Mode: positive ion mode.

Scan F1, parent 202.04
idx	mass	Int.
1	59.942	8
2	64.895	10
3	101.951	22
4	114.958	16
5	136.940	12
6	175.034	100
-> Reads as inorganic or metal-containing ion. Estimated probability 0.65. Observed at 4.4 min.

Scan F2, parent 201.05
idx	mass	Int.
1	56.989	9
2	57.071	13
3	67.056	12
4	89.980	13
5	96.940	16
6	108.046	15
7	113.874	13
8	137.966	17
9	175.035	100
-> Not annotated. Observed at 6.6 min.

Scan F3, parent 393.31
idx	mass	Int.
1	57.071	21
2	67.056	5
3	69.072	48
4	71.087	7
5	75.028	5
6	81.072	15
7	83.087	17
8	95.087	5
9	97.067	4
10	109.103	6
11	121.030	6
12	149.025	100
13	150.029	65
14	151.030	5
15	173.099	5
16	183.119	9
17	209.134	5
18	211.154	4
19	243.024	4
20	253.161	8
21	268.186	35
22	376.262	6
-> Reads as siloxane background ion. This scan alone may not settle the call. Estimated probability 0.93. Observed at 14.6 min.

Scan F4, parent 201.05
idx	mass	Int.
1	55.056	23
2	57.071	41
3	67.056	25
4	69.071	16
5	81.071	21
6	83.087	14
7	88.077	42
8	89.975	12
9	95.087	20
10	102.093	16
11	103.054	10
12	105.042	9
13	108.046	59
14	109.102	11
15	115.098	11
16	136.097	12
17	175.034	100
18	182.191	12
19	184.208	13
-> Not annotated. Observed at 13.7 min.

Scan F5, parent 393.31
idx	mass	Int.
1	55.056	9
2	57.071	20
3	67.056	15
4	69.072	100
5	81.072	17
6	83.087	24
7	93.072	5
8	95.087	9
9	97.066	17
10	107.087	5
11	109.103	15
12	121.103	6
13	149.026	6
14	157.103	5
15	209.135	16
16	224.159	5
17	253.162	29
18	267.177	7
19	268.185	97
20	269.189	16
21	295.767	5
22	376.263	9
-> Reads as siloxane background ion. This scan alone may not settle the call. Estimated probability 0.93. Observed at 13.9 min.

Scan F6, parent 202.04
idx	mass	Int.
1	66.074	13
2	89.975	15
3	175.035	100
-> Reads as inorganic or metal-containing ion. This scan alone may not settle the call. Estimated probability 0.78. Observed at 4.9 min.

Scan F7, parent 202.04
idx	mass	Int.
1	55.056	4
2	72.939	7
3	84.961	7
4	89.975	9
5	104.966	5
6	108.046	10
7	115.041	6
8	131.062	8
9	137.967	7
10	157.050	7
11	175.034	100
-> Reads as inorganic or metal-containing ion. This scan alone may not settle the call. Estimated probability 0.78. Observed at 7.1 min.

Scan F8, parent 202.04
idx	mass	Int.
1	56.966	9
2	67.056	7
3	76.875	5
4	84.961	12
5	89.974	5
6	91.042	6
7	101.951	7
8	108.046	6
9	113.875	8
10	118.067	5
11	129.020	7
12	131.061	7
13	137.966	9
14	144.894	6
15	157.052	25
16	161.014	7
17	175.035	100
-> Reads as inorganic or metal-containing ion. This scan alone may not settle the call. Estimated probability 0.78. Observed at 7.4 min.

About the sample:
Listed for the study as a whole: Bacteria, Fungi
Mass spectrometer: Q Exactive Plus
Preparation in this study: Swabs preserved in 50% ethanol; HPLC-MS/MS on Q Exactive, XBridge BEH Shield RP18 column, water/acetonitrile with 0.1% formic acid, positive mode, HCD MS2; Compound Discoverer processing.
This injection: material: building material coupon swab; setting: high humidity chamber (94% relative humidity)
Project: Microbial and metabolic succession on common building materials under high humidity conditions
